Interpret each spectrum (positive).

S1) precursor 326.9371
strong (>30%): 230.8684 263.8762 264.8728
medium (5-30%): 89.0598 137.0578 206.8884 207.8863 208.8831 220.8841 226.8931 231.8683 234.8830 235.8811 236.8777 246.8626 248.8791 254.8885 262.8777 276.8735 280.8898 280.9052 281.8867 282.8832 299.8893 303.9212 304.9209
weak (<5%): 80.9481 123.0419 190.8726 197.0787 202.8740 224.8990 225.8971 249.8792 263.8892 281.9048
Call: Likely inorganic or metal-containing ion. Elutes at 8.4 min.

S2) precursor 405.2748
strong (>30%): 405.2748 [precursor]
medium (5-30%): 58.0656 [C3H8N+] 98.0601 [C5H8NO+] 104.0707 [C4H10NO2+] 145.1015 [C11H13+] 239.1794 [C18H23+] 257.1899 [C18H25O+] 274.2166 [C18H28NO+] 302.2115 [C19H28NO2+]
weak (<5%): 81.0700 [C6H9+] 93.0699 [C7H9+] 95.0856 [C7H11+] 100.0757 [C5H10NO+] 102.0550 [C4H8NO2+] 107.0856 [C8H11+] 112.0758 [C6H10NO+] 119.0857 [C9H11+] 121.1014 [C9H13+] 124.0760 [C7H10NO+] 133.1015 [C10H13+] 147.1170 [C11H15+] 159.1168 [C12H15+] 161.1324 [C12H17+] 163.1119 [C11H15O+] 163.1481 [C12H19+] 183.1172 [C14H15+] 197.1328 [C15H17+] 213.1638 [C16H21+] 215.1794 [C16H23+] 258.1931 273.2042 275.2198 307.2418 325.2526 353.2478 371.2578
Call: Ion C23H37N2O4+, likely [M+H]+ of C23H36N2O4; structure open. Elutes at 3.5 min.

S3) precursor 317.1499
strong (>30%): 229.1335 [C14H17N2O+] 257.1283 [C15H17N2O2+] 271.1440 [C16H19N2O2+] 289.1546 [C16H21N2O3+] 299.1387 [C17H19N2O3+]
medium (5-30%): 81.0700 [C6H9+] 91.8889 93.0699 [C7H9+] 95.0855 [C7H11+] 97.0649 [C6H9O+] 99.0441 [C5H7O2+] 99.0805 [C6H11O+] 101.0599 [C5H9O2+] 105.0700 [C8H9+] 107.0857 [C8H11+] 109.1013 [C8H13+] 111.0804 [C7H11O+] 113.0598 [C6H9O2+] 123.0806 [C8H11O+] 139.0757 [C8H11O2+] 141.0913 [C8H13O2+] 152.0706 [C8H10NO2+] 159.1165 [C12H15+] 194.1178 [C11H16NO2+] 225.0439 230.1376 235.1688 255.1487 [C16H19N2O+] 258.1320 263.1641 265.1786 272.1470 281.1745 290.1576 300.1422 317.1497 [precursor]
Call: Ion C17H21N2O4+, likely [M+H]+ of C17H20N2O4; structure open. A better scan would help confirm this. Elutes at 3.8 min.

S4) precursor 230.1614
strong (>30%): 70.0654 [C4H8N+] 72.0811 [C4H10N+] 84.0809 [C5H10N+] 86.0965 [C5H12N+] 113.0824 [C4H9N4+] 114.0664 [C4H8N3O+] 130.0866 [C6H12NO2+] 230.1613 [precursor]
medium (5-30%): 74.0603 [C3H8NO+] 84.0445 [C4H6NO+] 85.0649 [C5H9O+] 86.0602 [C4H8NO+] 98.0601 [C5H8NO+] 100.0758 [C5H10NO+] 113.9639 116.0708 126.0917 [C7H12NO+] 128.1073 [C7H14NO+] 129.1024 [C6H13N2O+] 130.0502 130.1094 132.0790 133.0846 152.0709 166.0867 167.0705 184.0974 184.1336 186.0765 189.0076 194.0818 195.0658 200.1055 212.0919 213.0767 214.1081
Call: Composition C9H20N5O2+; not identified further. A better scan would help confirm this. Elutes at 0.5 min.

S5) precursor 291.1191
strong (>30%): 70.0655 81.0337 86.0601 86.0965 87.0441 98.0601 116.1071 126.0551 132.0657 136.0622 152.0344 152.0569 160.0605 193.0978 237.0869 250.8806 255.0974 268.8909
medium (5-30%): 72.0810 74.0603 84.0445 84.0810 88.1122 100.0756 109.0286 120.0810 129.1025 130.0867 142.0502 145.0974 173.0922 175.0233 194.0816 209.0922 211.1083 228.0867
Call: Losses from the precursor: 2 H2O to 255.0974, 3 H2O to 237.0869. Fragments with one fitting formula: 173.0922 C7H13N2O3+, 145.0974 C6H13N2O2+, 142.0502 C6H8NO3+, 132.0657 C5H10NO3+, 130.0867 C6H12NO2+, 129.1025 C6H13N2O+, 126.0551 C6H8NO2+, 116.1071 C6H14NO+, 109.0286 C6H5O2+, 100.0756 C5H10NO+, 98.0601 C5H8NO+, 88.1122 C5H14N+, 87.0441 C4H7O2+, 86.0965 C5H12N+, 86.0601 C4H8NO+, 84.0810 C5H10N+, 84.0445 C4H6NO+, 81.0337 C5H5O+, 74.0603 C3H8NO+, 72.0810 C4H10N+, 70.0655 C4H8N+. Possible markers: 86.0965 (leucine or isoleucine immonium), 84.0810 (lysine or pipecolate immonium), 84.0445 (glutamate or glutamine fragment). Elutes at 0.4 min.

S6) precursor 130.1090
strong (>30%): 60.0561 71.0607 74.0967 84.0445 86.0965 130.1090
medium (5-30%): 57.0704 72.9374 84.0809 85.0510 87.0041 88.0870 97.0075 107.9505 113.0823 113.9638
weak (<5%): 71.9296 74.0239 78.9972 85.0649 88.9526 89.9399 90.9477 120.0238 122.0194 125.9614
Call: Ion C4H12N5+, likely [M+H]+ of C4H11N5; structure open. Elutes at 1.4 min.
